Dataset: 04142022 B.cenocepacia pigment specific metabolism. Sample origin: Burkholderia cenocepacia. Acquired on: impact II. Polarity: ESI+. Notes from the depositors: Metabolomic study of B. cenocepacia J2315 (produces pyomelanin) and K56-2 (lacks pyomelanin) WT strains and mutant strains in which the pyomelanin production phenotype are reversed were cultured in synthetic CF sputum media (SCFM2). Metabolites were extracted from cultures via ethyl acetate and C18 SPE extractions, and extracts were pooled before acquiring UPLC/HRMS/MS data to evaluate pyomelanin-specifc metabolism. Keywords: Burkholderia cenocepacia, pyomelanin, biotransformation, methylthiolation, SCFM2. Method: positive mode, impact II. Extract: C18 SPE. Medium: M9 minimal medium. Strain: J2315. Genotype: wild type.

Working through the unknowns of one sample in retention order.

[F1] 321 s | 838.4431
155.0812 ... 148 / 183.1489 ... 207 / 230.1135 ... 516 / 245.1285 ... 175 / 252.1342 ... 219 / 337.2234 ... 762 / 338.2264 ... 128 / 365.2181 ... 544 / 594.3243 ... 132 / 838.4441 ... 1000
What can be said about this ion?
Tentatively CCC(C)C(NC(=O)C1CCCN1C(=O)CNC(=O)C1CCCN1C(=O)C(Cc1ccccc1)NC(=O)C1CCCN1)C(=O)N1CCCC1C(=O)NC(CC(N)=O)C(=O)O or a related isomer (C41H59N9O10, [M+H]+). Estimated probability 0.50.
Fragment ions: 838.4441 C41H60N9O10+ (precursor); 365.2181 C19H25N8+; 337.2234 C19H31NO4+•; 183.1489 C10H19N2O+; 155.0812 C7H11N2O2+
Structure candidates for C41H59N9O10 [M+H]+, most likely first: 0.50 CCC(C)C(NC(=O)C1CCCN1C(=O)CNC(=O)C1CCCN1C(=O)C(Cc1ccccc1)NC(=O)C1CCCN1)C(=O)N1CCCC1C(=O)NC(CC(N)=O)C(=O)O; 0.05 CC(C)CC(NC(=O)C1CCCN1C(=O)CNC(=O)C1CCCN1C(=O)C(Cc1ccccc1)NC(=O)C1CCCN1)C(=O)N1CCCC1C(=O)NC(CC(N)=O)C(=O)O (in silico); 0.45 other

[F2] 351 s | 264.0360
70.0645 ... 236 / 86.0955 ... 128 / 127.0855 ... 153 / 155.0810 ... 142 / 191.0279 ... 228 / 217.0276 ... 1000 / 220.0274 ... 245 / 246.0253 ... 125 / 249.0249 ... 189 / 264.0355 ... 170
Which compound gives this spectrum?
Neutral losses: H2O to 246.0253. By mass alone: 155.0810 C7H11N2O2+, 70.0645 C4H8N+. Commonly read as 70.0645 (proline immonium), though other structures fit.

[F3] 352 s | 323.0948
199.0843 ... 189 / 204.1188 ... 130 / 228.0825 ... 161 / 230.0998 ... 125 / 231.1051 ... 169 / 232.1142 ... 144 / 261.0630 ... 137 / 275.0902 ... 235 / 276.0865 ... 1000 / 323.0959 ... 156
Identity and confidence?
Neutral losses: CH4S to 275.0902.
